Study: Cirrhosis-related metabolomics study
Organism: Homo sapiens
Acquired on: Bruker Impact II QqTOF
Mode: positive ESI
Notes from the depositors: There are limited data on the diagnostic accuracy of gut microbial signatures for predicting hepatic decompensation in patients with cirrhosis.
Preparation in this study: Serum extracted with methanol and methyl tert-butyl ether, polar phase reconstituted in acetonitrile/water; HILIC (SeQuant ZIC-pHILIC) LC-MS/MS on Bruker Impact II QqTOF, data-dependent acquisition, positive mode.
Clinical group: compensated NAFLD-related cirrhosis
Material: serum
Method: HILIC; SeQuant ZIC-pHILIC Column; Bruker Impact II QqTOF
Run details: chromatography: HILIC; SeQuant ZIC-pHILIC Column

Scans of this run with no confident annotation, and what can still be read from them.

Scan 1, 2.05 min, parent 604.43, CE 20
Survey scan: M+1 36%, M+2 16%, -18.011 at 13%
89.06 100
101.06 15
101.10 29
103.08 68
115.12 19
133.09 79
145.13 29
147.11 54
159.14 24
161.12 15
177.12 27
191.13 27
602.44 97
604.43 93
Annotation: Composition C28H62NO12+; not identified further. A better scan would help confirm this.

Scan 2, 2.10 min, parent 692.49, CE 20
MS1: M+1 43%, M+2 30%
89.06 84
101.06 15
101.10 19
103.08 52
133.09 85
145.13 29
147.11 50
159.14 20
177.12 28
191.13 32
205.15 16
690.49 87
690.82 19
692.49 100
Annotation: Best ion formula, uncertain: C32H70NO14+. A better scan would help confirm this.

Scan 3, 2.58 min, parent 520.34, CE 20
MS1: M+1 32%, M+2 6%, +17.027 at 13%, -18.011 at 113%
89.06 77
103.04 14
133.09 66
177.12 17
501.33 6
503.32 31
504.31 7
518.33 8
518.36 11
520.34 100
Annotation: Best ion formula, uncertain: C26H51NO7P+. The call may need more than this one scan.

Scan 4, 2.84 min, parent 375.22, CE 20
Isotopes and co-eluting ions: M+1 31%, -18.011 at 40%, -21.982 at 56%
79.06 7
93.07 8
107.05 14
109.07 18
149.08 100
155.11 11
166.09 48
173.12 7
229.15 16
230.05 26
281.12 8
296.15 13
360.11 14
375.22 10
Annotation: Best ion formula, uncertain: C16H31N4O6+. The call may need more than this one scan.

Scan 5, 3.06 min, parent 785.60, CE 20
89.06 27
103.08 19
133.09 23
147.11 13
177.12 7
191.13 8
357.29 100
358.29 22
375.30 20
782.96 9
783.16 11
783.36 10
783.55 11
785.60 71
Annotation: Composition C48H81O8+; not identified further. A better scan would help confirm this. The spectrum may be mixed.

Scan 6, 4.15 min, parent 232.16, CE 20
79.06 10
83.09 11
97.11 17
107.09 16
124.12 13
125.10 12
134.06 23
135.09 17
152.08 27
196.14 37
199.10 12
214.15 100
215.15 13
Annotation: Best ion formula, uncertain: C11H22NO4+. A better scan would help confirm this.

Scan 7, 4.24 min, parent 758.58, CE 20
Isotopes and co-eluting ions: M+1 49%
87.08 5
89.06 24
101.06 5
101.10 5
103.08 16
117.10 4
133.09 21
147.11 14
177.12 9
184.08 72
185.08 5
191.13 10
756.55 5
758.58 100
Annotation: Composition C42H81NO8P+; not identified further. A better scan would help confirm this.

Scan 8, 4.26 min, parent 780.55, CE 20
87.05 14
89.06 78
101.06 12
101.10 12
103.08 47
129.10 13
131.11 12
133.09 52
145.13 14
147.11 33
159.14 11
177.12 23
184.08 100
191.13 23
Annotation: Composition C42H80NNaO8P+; not identified further. Another ion of the same compound would help confirm this. The spectrum may be mixed.

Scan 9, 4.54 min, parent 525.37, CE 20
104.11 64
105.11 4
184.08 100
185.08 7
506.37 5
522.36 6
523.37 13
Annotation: Best ion formula, uncertain: C25H54N2O7P+. A better scan would help confirm this.

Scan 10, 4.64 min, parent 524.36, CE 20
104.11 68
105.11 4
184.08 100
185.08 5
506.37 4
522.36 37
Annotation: Best ion formula, uncertain: C26H53NO7P+. The selected precursor is its M+2 isotope peak.

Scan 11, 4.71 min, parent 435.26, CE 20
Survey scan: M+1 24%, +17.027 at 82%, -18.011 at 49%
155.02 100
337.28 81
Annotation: Composition C21H40O7P+; not identified further. A better scan would help confirm this.

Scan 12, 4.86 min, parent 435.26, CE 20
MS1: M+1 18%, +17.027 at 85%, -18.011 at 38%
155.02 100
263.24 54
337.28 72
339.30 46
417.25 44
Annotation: Best ion formula, uncertain: C21H40O7P+. A better scan would help confirm this.

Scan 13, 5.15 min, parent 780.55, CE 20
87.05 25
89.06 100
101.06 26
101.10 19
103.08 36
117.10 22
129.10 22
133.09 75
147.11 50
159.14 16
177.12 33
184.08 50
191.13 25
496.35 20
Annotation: Best ion formula, uncertain: C44H79NO8P+. A better scan would help confirm this. The spectrum may be mixed.

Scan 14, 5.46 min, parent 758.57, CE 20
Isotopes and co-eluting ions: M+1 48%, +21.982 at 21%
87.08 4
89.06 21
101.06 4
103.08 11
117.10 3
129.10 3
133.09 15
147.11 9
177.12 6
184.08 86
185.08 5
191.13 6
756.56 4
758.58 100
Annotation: Composition C42H81NO8P+; not identified further. A better scan would help confirm this.

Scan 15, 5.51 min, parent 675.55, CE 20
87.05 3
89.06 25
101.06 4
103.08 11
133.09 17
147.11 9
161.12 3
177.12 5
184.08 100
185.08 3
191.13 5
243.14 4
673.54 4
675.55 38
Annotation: Best ion formula, uncertain: C37H76N2O6P+. A better scan would help confirm this. The spectrum may be mixed.

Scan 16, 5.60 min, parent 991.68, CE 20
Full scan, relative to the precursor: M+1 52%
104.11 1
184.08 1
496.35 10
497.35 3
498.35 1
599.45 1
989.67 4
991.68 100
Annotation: A weak lead: LPC 16:0, C24H50NO7P, [2M+H]+. Another ion of the same compound would help confirm this.

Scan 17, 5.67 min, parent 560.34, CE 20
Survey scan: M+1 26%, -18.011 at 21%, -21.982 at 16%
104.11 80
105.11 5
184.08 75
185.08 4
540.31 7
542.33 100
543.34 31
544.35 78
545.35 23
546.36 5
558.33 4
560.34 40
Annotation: Composition C28H51NO8P+; not identified further. A better scan would help confirm this.

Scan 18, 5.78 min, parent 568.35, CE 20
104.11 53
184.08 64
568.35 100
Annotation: Composition C30H50NO9+; not identified further. Class: Steroids and steroid derivatives. A better scan would help confirm this.

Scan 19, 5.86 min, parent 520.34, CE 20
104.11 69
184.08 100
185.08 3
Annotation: Composition C26H51NO7P+; not identified further. A better scan would help confirm this.

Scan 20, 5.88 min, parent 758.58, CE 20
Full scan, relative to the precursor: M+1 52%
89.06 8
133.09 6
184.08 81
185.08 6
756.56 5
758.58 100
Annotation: Composition C42H81NO8P+; not identified further. A better scan would help confirm this.

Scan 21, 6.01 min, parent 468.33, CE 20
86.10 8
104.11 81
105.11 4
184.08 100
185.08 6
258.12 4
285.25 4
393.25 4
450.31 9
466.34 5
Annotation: Best ion formula, uncertain: C23H51NO4PS+. A better scan would help confirm this.
Possible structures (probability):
  CCCCCCCCCCCCCCCCSCCOP(=O)([O-])OCC[N+](C)(C)C as [M+H]+, p=0.11
  CCCCCCCCCCCCCCCSCCCOP(=O)(O)OCC[N+](C)(C)C as [M+H]+, p=0.03
  something else, p=0.86

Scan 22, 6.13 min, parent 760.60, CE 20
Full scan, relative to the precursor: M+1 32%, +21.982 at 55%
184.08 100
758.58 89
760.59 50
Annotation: Best ion formula, uncertain: C43H85NO7P+. The selected precursor is its M+2 isotope peak.

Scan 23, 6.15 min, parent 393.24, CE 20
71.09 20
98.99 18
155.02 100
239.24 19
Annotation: Composition C19H38O6P+; not identified further. A better scan would help confirm this.

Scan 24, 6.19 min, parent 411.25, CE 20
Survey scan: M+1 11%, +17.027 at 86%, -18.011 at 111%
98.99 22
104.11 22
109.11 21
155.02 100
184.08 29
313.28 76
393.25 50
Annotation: Composition C19H40O7P+; not identified further. A better scan would help confirm this.

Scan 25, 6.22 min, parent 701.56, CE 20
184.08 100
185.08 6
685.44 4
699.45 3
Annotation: Best ion formula, uncertain: C39H78N2O6P+. A better scan would help confirm this.

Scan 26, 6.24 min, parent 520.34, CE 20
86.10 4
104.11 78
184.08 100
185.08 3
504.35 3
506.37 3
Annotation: Best ion formula, uncertain: C26H51NO7P+. A better scan would help confirm this.

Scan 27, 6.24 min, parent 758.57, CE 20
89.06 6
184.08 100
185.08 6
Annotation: Composition C42H81NO8P+; not identified further. A better scan would help confirm this.

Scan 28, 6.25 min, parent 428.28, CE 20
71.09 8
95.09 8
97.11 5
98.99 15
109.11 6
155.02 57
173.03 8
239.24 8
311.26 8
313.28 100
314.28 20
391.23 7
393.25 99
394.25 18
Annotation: Composition C19H43NO7P+; not identified further. Another ion of the same compound would help confirm this.

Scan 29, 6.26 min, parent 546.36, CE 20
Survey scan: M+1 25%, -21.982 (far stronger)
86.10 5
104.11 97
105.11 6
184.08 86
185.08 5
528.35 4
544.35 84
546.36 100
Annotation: Composition C28H53NO7P+; not identified further. A better scan would help confirm this.
